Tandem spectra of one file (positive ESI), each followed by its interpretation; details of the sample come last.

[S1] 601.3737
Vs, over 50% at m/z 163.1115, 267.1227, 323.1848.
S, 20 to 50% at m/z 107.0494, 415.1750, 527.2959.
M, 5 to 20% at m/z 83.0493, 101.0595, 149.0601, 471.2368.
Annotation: Ion formula probably C35H53O8+. (p = 0.63). Retention time: 466 s.
Peak assignments: 83.0493: C5H7O+; 101.0595: C5H9O2+; 107.0494: C7H7O+; 149.0601: C9H9O2+; 163.1115: C11H15O+; 267.1227: C14H19O5+; 323.1848: C18H27O5+; 415.1750: C23H27O7+; 471.2368: C27H35O7+
Structure candidates for C35H52O8 [M+H]+, most likely first: CC(C)(C)c1cc(CCC(=O)OCC(CO)(CO)COC(=O)CCc2cc(C(C)(C)C)c(O)c(C(C)(C)C)c2)ccc1O (in silico), p=0.16; not listed, p=0.84

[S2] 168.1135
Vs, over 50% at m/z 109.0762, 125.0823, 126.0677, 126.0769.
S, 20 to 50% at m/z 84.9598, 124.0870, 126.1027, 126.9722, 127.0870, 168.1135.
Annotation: Ion formula probably C8H14N3O+. Another ion of the same compound would help confirm this. Retention time: 531 s.

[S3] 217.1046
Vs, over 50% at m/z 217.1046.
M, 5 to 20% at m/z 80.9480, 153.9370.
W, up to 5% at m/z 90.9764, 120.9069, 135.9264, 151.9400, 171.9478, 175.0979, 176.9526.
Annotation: Reads as inorganic or metal-containing ion. (p = 0.80). Retention time: 546 s.

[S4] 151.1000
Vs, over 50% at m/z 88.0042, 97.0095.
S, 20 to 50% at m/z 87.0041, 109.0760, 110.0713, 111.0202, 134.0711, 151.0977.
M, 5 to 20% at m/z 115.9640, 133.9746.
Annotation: C7H11N4+; most likely C7H10N4 as [M+H]+. No structure assigned. Retention time: 709 s.

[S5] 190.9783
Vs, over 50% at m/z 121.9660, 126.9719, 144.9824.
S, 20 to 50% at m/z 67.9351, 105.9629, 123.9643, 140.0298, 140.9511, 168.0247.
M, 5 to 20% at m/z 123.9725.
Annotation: Reads as inorganic or metal-containing ion. (p = 0.80). Retention time: 718 s.

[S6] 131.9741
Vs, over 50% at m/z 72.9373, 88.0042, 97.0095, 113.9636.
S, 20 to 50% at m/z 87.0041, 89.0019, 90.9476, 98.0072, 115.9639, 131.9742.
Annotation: Reads as iron adduct ion (FeC2H6NO2+). (p = 0.97). Retention time: 732 s.

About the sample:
Sample origin: Homo sapiens
MS platform: Q Exactive
Extract: 80% methanol
Material: saliva
Time: 19:00 h
Data set: SEED - Saliva Dataset
